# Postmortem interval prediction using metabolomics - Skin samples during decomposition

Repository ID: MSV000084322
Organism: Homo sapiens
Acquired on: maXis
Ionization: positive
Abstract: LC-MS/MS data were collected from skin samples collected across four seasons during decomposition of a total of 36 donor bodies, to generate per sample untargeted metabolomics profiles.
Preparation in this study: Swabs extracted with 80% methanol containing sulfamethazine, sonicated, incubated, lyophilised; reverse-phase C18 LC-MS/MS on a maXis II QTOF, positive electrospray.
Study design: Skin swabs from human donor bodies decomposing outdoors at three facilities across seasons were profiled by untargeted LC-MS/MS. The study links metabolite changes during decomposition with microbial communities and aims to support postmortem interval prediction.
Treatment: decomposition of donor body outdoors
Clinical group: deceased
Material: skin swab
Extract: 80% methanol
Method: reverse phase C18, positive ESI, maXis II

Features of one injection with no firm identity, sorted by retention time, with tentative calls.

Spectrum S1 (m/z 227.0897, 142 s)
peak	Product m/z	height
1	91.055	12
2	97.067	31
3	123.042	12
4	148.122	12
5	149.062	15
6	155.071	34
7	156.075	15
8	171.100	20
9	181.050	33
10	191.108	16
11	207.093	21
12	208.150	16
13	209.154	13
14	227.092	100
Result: Composition C11H15O5+; not identified further. This scan alone may not settle the call. Some main peaks are unassigned, so the spectrum may be mixed.

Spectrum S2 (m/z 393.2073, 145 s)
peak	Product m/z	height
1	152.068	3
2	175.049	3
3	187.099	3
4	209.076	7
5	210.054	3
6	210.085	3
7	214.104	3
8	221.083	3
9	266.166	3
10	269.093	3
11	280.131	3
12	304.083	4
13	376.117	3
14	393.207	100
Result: Composition C16H34NaO9+; not identified further. Another ion of the same compound would help confirm this.

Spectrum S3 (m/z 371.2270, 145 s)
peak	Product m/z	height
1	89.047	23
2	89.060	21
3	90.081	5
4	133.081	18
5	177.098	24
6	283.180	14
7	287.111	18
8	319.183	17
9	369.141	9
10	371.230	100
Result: Best ion formula, uncertain: C16H35O9+. This scan alone may not settle the call.

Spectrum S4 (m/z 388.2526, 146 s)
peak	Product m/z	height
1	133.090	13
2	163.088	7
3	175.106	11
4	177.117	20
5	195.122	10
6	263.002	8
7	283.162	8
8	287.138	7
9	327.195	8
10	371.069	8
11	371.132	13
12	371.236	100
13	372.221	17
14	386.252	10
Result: Best ion formula, uncertain: C16H38NO9+. Another ion of the same compound would help confirm this. Some main peaks are unassigned, so the spectrum may be mixed.

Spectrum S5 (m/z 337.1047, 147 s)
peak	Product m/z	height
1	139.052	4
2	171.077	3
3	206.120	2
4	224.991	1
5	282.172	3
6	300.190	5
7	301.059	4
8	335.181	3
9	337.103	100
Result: Best ion formula, uncertain: C18H18NaO5+. Another ion of the same compound would help confirm this.

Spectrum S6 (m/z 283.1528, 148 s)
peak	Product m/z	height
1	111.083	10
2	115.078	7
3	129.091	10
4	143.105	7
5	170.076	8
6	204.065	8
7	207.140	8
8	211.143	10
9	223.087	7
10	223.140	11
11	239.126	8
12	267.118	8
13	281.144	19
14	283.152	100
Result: Best ion formula, uncertain: C15H23O5+. This scan alone may not settle the call.

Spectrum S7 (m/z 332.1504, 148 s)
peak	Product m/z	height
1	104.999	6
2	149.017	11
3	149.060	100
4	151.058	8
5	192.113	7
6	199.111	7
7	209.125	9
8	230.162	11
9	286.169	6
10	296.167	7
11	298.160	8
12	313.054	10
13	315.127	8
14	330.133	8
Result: Likely formula C18H18O5 ([M+NH4]+, ion C18H22NO5+). This scan alone may not settle the call.
Fragment ions: 149.060 C9H9O2+; 199.111 C14H15O+
Chance of each structure for C18H18O5 [M+NH4]+: 43% Diethylene glycol dibenzoate, O=C(OCCOCCOC(=O)c1ccccc1)c1ccccc1; 57% something else

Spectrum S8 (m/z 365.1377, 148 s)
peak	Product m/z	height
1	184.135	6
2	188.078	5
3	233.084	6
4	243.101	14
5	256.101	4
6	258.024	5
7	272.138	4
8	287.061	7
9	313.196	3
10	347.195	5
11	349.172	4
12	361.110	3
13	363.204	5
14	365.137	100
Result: Best ion formula, uncertain: C20H22NaO5+. Another ion of the same compound would help confirm this.

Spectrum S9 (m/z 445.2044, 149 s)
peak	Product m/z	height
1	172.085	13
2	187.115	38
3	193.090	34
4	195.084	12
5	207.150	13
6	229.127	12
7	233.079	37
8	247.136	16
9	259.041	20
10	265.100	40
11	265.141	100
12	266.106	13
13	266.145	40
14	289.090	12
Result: Likely formula C21H32O10 ([M+H]+, ion C21H33O10+). Some main peaks are unassigned, so the spectrum may be mixed.

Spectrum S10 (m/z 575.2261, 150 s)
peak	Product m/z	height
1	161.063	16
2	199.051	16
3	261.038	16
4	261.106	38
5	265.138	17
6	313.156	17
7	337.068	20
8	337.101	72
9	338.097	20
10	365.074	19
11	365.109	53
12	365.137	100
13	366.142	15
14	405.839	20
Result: Best ion formula, uncertain: C31H36NaO9+. This scan alone may not settle the call. Some main peaks are unassigned, so the spectrum may be mixed.

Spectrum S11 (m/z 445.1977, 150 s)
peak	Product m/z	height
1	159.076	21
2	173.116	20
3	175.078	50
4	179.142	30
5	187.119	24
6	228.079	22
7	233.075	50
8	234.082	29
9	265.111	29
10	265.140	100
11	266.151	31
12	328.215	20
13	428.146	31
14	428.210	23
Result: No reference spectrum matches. No formula scored well.

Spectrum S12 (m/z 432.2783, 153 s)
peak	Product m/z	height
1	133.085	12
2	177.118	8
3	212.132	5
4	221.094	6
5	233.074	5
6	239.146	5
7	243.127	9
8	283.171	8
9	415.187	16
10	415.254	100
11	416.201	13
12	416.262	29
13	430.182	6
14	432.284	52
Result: Best ion formula, uncertain: C18H42NO10+. Another ion of the same compound would help confirm this.
Fragment ions: 133.085 C6H13O3+; 415.254 C18H39O10+ (NH3 lost); 432.284 C18H42NO10+ precursor

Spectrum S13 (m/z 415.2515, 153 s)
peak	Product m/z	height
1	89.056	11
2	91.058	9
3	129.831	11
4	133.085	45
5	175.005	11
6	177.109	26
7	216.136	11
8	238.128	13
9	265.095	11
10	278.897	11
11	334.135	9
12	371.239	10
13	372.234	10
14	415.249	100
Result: Composition C18H39O10+; not identified further. This scan alone may not settle the call.

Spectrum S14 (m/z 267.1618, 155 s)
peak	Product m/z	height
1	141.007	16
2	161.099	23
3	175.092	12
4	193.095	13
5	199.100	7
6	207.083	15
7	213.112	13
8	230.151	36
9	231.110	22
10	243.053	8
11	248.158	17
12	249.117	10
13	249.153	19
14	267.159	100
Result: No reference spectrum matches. No formula scored well. Losses from the precursor: H2O to 249.153, C5H8 to 199.100.

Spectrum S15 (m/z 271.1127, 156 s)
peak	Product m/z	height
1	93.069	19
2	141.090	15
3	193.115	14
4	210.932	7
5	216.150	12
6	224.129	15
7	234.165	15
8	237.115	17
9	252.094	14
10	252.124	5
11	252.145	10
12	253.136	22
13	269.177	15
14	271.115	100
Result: Composition C11H20NaO6+; not identified further. Another ion of the same compound would help confirm this.

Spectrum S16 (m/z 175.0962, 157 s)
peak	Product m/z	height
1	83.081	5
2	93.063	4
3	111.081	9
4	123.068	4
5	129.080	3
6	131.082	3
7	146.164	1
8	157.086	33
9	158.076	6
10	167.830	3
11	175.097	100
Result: Likely formula C8H14O4 ([M+H]+, ion C8H15O4+). This scan alone may not settle the call.
Fragment ions: 111.081 C7H11O+ (CH2O2 + H2O lost); 157.086 C8H13O3+ (H2O lost); 175.097 C8H15O4+ precursor
Chance of each structure for C8H14O4 [M+H]+: 8% Suberic acid, O=C(O)CCCCCCC(=O)O; 5% 3-ethyl-4-hydroxy-5-(hydroxymethyl)-3-methyloxolan-2-one, CCC1(C)C(=O)OC(CO)C1O; 3% 2-(2-hydroxypropan-2-yl)oxolane-2-carboxylic acid, CC(C)(O)C1(C(=O)O)CCCO1; 84% something else

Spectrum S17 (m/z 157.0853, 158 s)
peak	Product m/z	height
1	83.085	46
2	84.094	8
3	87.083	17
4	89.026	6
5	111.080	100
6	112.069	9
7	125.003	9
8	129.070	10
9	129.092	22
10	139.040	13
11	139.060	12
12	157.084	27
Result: Likely formula C8H12O3 ([M+H]+, ion C8H13O3+).
Fragment ions: 83.085 C6H11+ (C2H2O3 lost); 111.080 C7H11O+ (CH2O2 lost); 129.092 C7H13O2+ (CO lost)
Chance of each structure for C8H12O3 [M+H]+: 11% 3,3,5-trimethyloxane-2,6-dione, CC1CC(C)(C)C(=O)OC1=O; 89% something else

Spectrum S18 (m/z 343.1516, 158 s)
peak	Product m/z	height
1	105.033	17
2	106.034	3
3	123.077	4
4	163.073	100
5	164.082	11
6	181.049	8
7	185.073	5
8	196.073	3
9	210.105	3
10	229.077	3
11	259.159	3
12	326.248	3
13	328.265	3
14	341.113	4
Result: Composition C20H23O5+; not identified further. This scan alone may not settle the call. Some main peaks are unassigned, so the spectrum may be mixed.

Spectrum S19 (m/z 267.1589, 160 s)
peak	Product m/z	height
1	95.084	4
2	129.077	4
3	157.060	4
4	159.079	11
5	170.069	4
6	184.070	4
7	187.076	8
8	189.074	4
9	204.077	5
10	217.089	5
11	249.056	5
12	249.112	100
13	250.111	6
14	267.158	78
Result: Composition C15H23O4+; not identified further. This scan alone may not settle the call. Some main peaks are unassigned, so the spectrum may be mixed.

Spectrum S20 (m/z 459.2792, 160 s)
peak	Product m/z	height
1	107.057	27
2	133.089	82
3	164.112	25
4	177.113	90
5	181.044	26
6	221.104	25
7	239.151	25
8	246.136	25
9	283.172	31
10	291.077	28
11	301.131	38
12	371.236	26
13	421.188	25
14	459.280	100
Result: Composition C20H43O11+; not identified further. This scan alone may not settle the call. Some main peaks are unassigned, so the spectrum may be mixed.

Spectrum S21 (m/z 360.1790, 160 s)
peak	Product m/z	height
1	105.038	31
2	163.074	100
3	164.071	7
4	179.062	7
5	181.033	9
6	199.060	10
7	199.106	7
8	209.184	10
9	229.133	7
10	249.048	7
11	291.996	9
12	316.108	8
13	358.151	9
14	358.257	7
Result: Best ion formula, uncertain: C20H26NO5+.
Fragment ions: 163.074 C10H11O2+; 164.071 C9H10NO2+; 199.060 C9H11O5+

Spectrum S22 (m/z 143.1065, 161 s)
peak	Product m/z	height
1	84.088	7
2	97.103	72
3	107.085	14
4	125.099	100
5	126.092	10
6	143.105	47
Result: Composition C8H15O2+; not identified further. This scan alone may not settle the call.

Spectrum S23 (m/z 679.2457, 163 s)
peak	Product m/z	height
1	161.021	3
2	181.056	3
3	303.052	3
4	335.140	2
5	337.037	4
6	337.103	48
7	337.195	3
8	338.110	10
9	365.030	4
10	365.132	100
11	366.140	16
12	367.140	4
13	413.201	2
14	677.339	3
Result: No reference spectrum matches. Ranked ion formulas (unconfirmed): C35H39N2O12+ (score 0.13, explains 90%).

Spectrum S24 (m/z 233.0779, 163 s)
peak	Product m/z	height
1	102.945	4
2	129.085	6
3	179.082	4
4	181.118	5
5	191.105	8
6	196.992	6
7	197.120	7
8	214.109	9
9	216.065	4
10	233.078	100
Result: Composition C11H14NaO4+; not identified further. Another ion of the same compound would help confirm this.

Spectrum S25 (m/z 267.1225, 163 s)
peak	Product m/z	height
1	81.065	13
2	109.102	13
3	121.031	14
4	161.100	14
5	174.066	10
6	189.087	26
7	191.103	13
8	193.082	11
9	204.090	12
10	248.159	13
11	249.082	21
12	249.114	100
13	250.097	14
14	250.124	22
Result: Best ion formula, uncertain: C14H19O5+. This scan alone may not settle the call.

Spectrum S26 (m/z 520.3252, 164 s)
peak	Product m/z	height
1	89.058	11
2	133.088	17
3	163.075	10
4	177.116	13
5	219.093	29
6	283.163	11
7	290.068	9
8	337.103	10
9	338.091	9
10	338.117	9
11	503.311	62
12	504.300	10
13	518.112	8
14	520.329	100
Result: Best ion formula, uncertain: C22H50NO12+. This scan alone may not settle the call.
Fragment ions: 163.075 C10H11O2+; 503.311 C22H47O12+ (NH3 lost); 504.300 C21H46NO12+ (CH4 lost); 520.329 C22H50NO12+ precursor

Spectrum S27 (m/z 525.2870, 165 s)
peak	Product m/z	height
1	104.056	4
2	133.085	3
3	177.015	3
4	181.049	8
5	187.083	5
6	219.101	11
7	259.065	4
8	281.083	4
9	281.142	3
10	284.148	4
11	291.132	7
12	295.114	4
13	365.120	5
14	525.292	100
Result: Best ion formula, uncertain: C22H46NaO12+. Another ion of the same compound would help confirm this.

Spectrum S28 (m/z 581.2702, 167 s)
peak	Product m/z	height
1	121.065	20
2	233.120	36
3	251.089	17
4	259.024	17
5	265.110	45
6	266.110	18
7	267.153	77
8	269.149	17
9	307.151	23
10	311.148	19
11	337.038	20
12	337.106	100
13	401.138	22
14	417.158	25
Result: Likely formula C31H42O9 ([M+Na]+, ion C31H42NaO9+). This scan alone may not settle the call.
Fragment ions: 121.065 C8H9O+; 233.120 C14H17O3+; 265.110 C14H17O5+; 269.149 C16H22NaO2+; 417.158 C22H25O8+

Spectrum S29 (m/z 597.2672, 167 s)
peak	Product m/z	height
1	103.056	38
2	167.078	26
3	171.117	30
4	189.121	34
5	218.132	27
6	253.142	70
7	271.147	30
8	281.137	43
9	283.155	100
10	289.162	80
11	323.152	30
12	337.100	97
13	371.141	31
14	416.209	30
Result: Likely formula C26H44O15 ([M+H]+, ion C26H45O15+). This scan alone may not settle the call.
Fragment ions: 103.056 C8H7+; 171.117 C13H15+; 253.142 C14H21O4+; 271.147 C21H19+; 281.137 C15H21O5+; 283.155 C15H23O5+; 323.152 C17H23O6+; 337.100 C9H21O13+
